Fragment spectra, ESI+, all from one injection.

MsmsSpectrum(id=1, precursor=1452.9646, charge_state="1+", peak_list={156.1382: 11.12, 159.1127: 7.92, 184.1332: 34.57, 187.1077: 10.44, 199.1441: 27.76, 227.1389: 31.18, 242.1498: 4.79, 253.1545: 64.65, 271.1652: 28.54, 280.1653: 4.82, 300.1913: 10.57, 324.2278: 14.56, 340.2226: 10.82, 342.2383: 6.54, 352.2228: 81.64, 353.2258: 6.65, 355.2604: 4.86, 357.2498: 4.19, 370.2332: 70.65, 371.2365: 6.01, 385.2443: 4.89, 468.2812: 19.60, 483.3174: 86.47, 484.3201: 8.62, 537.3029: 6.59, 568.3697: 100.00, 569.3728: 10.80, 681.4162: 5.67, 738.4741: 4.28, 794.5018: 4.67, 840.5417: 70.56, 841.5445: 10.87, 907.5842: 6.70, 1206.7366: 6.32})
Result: Low-mass fragments fit 159.1127 C7H15N2O2+, 156.1382 C9H18NO+. Retention 8.8 min.

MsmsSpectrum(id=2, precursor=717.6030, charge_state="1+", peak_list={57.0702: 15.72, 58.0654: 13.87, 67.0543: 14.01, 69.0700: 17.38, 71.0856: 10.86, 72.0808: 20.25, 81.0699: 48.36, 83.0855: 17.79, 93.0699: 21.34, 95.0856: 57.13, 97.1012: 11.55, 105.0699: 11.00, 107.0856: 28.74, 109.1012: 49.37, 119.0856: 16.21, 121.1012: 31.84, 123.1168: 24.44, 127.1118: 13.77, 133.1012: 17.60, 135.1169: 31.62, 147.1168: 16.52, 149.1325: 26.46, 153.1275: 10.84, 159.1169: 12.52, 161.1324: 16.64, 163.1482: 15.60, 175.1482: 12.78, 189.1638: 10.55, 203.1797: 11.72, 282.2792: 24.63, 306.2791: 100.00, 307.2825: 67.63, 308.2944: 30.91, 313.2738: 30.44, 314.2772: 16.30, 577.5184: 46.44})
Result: Low-mass fragments fit 163.1482 C12H19+, 161.1324 C12H17+, 159.1169 C12H15+, 153.1275 C10H17O+, 149.1325 C11H17+, 127.1118 C8H15O+, 119.0856 C9H11+, 109.1012 C8H13+, 107.0856 C8H11+, 105.0699 C8H9+, 97.1012 C7H13+, 95.0856 C7H11+, 93.0699 C7H9+, 83.0855 C6H11+, 81.0699 C6H9+, 72.0808 C4H10N+, 71.0856 C5H11+, 69.0700 C5H9+, 67.0543 C5H7+, 58.0654 C3H8N+, 57.0702 C4H9+. Retention 8.7 min.

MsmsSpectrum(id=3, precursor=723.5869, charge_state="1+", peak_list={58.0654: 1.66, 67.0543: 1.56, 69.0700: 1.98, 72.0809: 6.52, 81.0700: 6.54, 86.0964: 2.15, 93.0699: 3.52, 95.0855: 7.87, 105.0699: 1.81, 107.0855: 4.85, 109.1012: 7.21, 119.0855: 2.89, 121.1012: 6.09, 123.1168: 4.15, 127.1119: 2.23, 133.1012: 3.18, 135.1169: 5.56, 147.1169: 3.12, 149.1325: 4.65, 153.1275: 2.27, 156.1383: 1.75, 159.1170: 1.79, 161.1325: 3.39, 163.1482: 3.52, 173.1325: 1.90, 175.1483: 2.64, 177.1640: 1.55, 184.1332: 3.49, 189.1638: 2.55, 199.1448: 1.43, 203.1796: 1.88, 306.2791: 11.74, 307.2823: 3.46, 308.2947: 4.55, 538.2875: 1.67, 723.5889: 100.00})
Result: Low-mass fragments fit 173.1325 C13H17+, 163.1482 C12H19+, 161.1325 C12H17+, 159.1170 C12H15+, 156.1383 C9H18NO+, 153.1275 C10H17O+, 149.1325 C11H17+, 127.1119 C8H15O+, 119.0855 C9H11+, 109.1012 C8H13+, 107.0855 C8H11+, 105.0699 C8H9+, 95.0855 C7H11+, 93.0699 C7H9+, 86.0964 C5H12N+, 81.0700 C6H9+, 72.0809 C4H10N+, 69.0700 C5H9+, 67.0543 C5H7+, 58.0654 C3H8N+. Commonly read as 86.0964 (leucine or isoleucine immonium), though other structures fit. Candidate ion formulas, none certain: C42H79N2O7+ 0.18. Retention 8.9 min.

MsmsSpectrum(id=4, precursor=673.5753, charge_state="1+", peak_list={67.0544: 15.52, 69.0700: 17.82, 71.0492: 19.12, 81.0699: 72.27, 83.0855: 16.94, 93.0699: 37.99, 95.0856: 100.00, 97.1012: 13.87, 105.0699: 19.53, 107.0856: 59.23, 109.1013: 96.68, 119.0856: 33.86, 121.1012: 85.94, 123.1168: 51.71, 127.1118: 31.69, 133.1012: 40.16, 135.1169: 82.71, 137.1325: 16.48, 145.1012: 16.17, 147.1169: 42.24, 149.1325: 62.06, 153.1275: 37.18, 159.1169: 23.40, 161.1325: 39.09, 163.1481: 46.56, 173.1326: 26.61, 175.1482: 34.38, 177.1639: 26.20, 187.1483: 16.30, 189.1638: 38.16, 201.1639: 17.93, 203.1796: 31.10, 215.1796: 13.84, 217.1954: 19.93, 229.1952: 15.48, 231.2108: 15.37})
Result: Candidate ion formulas, none certain: C43H77O5+ 0.60. If right, neutral C43H76O5, [M+H]+. If C43H77O5+: fragment formulas: 231.2108 C17H27+, 229.1952 C17H25+, 217.1954 C16H25+, 215.1796 C16H23+, 203.1796 C15H23+, 201.1639 C15H21+, 189.1638 C14H21+, 187.1483 C14H19+, 177.1639 C13H21+, 175.1482 C13H19+, 173.1326 C13H17+, 163.1481 C12H19+, 161.1325 C12H17+, 159.1169 C12H15+, 153.1275 C10H17O+, 149.1325 C11H17+, 145.1012 C11H13+, 137.1325 C10H17+, 127.1118 C8H15O+, 119.0856 C9H11+, 109.1013 C8H13+, 107.0856 C8H11+, 105.0699 C8H9+, 97.1012 C7H13+, 95.0856 C7H11+, 93.0699 C7H9+, 83.0855 C6H11+, 81.0699 C6H9+, 71.0492 C4H7O+, 69.0700 C5H9+, 67.0544 C5H7+. Retention 8.7 min.

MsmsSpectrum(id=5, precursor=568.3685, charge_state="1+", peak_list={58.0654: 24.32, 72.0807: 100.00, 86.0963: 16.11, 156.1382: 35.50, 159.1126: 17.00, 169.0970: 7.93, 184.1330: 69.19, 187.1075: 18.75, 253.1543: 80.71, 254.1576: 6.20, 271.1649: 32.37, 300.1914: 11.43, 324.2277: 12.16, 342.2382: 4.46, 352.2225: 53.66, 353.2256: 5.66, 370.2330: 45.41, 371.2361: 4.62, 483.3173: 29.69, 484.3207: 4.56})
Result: Low-mass fragments fit 169.0970 C8H13N2O2+, 159.1126 C7H15N2O2+, 156.1382 C9H18NO+, 86.0963 C5H12N+, 72.0807 C4H10N+, 58.0654 C3H8N+. Commonly read as 86.0963 (leucine or isoleucine immonium), though other structures fit. Retention 8.7 min.

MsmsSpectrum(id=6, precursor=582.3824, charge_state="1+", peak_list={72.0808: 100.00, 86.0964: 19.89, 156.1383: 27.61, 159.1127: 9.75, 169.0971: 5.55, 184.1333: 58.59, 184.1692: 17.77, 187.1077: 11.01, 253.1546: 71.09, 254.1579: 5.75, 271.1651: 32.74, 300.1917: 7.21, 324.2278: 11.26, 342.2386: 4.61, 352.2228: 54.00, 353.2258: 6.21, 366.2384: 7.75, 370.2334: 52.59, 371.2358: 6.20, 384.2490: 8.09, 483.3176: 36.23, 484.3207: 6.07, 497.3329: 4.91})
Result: Low-mass fragments fit 169.0971 C8H13N2O2+, 159.1127 C7H15N2O2+, 156.1383 C9H18NO+, 86.0964 C5H12N+, 72.0808 C4H10N+. Commonly read as 86.0964 (leucine or isoleucine immonium), though other structures fit. Retention 8.8 min.

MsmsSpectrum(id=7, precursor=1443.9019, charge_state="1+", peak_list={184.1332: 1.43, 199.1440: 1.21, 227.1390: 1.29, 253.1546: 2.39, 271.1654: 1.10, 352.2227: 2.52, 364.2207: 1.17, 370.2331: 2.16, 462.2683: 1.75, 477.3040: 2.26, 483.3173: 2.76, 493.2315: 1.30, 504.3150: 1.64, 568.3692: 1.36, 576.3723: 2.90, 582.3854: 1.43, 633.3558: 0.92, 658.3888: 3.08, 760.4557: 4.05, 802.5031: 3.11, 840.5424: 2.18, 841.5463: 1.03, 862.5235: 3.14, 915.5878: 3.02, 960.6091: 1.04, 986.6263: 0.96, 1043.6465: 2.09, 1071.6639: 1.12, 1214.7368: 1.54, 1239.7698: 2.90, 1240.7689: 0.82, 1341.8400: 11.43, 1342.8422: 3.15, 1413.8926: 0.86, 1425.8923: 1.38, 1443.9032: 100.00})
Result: Precursor loses H2O to 1425.8923. Retention 8.8 min.

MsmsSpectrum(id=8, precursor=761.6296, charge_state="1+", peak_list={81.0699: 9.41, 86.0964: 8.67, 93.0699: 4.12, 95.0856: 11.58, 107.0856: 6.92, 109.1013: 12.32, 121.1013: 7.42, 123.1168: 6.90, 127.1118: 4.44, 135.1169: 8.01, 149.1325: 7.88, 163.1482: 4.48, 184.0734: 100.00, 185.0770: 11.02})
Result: Low-mass fragments fit 149.1325 C11H17+, 109.1013 C8H13+, 107.0856 C8H11+, 95.0856 C7H11+, 86.0964 C5H12N+, 81.0699 C6H9+. Retention 8.8 min.

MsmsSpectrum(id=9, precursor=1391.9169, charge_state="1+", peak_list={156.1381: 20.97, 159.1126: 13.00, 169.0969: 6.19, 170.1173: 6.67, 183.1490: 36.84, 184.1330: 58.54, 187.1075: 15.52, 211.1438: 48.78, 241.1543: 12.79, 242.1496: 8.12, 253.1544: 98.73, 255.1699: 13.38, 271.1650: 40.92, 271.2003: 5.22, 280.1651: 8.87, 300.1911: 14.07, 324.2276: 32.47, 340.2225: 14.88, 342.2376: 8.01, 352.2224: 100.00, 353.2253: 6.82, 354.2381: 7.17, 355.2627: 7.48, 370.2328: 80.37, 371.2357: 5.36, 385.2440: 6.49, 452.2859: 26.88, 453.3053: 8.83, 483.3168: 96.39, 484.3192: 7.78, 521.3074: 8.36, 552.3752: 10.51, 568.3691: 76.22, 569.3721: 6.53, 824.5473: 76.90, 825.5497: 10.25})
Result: Low-mass fragments fit 169.0969 C8H13N2O2+, 159.1126 C7H15N2O2+, 156.1381 C9H18NO+. Retention 8.8 min.

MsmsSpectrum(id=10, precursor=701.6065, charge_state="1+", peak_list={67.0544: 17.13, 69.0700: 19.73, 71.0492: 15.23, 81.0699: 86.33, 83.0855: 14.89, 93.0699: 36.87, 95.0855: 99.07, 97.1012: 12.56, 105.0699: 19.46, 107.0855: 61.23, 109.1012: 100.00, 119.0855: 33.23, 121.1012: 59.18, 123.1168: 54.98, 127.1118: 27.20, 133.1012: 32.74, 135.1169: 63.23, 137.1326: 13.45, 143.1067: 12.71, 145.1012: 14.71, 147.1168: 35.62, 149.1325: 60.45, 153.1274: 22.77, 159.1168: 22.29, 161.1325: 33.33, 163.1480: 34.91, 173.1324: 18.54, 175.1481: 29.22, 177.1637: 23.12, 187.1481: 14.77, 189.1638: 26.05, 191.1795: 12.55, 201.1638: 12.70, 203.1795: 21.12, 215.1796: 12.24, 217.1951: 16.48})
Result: Candidate ion formulas, none certain: C45H81O5+ 0.60. If right, neutral C45H80O5, [M+H]+. If C45H81O5+: assigned ions: 217.1951 C16H25+, 215.1796 C16H23+, 203.1795 C15H23+, 201.1638 C15H21+, 191.1795 C14H23+, 189.1638 C14H21+, 187.1481 C14H19+, 177.1637 C13H21+, 175.1481 C13H19+, 173.1324 C13H17+, 163.1480 C12H19+, 161.1325 C12H17+, 159.1168 C12H15+, 153.1274 C10H17O+, 149.1325 C11H17+, 145.1012 C11H13+, 143.1067 C8H15O2+, 137.1326 C10H17+, 127.1118 C8H15O+, 119.0855 C9H11+, 109.1012 C8H13+, 107.0855 C8H11+, 105.0699 C8H9+, 97.1012 C7H13+, 95.0855 C7H11+, 93.0699 C7H9+, 83.0855 C6H11+, 81.0699 C6H9+, 71.0492 C4H7O+, 69.0700 C5H9+, 67.0544 C5H7+. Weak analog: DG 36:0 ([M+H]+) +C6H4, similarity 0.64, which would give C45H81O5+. Retention 8.8 min.

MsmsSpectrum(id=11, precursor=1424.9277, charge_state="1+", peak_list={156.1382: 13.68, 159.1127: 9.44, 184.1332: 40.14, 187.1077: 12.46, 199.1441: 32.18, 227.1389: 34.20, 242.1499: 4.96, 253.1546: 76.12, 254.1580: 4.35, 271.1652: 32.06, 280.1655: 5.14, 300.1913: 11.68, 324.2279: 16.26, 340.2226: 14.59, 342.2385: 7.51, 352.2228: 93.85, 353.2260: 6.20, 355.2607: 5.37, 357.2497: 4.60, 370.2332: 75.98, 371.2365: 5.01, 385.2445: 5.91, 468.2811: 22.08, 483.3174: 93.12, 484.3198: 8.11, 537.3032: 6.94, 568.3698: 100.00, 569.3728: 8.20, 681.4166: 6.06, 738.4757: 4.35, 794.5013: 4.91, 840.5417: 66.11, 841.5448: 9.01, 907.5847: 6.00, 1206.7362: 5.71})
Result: Low-mass fragments fit 159.1127 C7H15N2O2+, 156.1382 C9H18NO+. Retention 8.8 min.

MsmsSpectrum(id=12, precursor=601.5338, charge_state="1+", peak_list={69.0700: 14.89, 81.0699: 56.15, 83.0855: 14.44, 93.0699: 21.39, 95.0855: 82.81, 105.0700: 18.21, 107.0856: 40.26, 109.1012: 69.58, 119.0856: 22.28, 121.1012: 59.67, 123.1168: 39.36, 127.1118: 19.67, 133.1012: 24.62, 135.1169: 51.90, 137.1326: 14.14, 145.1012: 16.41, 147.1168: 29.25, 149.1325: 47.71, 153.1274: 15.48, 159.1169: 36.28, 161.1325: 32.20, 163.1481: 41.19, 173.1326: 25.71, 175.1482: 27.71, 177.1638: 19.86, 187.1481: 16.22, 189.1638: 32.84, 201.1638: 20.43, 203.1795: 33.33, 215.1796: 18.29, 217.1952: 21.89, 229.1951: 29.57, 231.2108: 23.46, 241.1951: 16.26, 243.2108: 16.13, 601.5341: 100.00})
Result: Candidate ion formulas, none certain: C43H69O+ 0.83; C36H74O4P+ 0.08. If right, neutral C43H68O, [M+H]+. If C43H69O+: fragment formulas: 243.2108 C18H27+, 241.1951 C18H25+, 231.2108 C17H27+, 229.1951 C17H25+, 217.1952 C16H25+, 215.1796 C16H23+, 203.1795 C15H23+, 201.1638 C15H21+, 189.1638 C14H21+, 187.1481 C14H19+, 177.1638 C13H21+, 175.1482 C13H19+, 173.1326 C13H17+, 163.1481 C12H19+, 161.1325 C12H17+, 159.1169 C12H15+, 153.1274 C10H17O+, 149.1325 C11H17+, 145.1012 C11H13+, 137.1326 C10H17+, 127.1118 C8H15O+, 119.0856 C9H11+, 109.1012 C8H13+, 107.0856 C8H11+, 105.0700 C8H9+, 95.0855 C7H11+, 93.0699 C7H9+, 83.0855 C6H11+, 81.0699 C6H9+, 69.0700 C5H9+. Retention 8.8 min.

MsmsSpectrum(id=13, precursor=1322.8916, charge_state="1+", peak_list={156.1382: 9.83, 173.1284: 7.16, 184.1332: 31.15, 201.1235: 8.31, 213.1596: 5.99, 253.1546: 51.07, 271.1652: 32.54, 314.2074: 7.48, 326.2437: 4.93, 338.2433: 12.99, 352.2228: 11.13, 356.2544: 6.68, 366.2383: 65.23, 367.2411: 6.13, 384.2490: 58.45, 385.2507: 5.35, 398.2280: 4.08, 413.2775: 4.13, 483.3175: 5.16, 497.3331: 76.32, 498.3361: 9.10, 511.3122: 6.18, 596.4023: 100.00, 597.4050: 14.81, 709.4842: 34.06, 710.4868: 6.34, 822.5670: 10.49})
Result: Low-mass fragments fit 173.1284 C8H17N2O2+, 156.1382 C9H18NO+. Retention 8.8 min.

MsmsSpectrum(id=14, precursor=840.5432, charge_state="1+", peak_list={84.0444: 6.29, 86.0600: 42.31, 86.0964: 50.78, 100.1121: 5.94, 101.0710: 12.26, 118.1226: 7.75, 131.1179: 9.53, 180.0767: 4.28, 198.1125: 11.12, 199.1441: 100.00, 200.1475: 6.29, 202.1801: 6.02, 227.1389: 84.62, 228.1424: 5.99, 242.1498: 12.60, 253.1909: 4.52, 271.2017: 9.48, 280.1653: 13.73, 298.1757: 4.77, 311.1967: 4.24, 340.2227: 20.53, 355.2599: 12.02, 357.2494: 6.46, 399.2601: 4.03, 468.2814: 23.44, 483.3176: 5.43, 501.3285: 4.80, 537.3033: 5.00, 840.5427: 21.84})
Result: Low-mass fragments fit 131.1179 C6H15N2O+, 118.1226 C6H16NO+, 101.0710 C4H9N2O+, 100.1121 C6H14N+, 86.0964 C5H12N+, 86.0600 C4H8NO+, 84.0444 C4H6NO+. Commonly read as 86.0964 (leucine or isoleucine immonium), though other structures fit. Retention 8.8 min.

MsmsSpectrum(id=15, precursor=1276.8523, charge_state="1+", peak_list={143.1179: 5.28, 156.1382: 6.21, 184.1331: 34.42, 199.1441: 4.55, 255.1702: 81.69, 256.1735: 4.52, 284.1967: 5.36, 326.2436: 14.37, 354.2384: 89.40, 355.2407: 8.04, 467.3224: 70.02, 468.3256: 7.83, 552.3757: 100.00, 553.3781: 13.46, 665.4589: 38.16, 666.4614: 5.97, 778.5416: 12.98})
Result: Low-mass fragments fit 156.1382 C9H18NO+, 143.1179 C7H15N2O+. Retention 8.9 min.

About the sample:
Organism or sample type: Alternaria
MS platform: Q Exactive
Extract: ethyl acetate
Material: fungal culture extract
Time: 3 weeks
Method: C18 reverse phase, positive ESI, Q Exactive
Study: Chemical and Genetic Fungal Diversity
MassIVE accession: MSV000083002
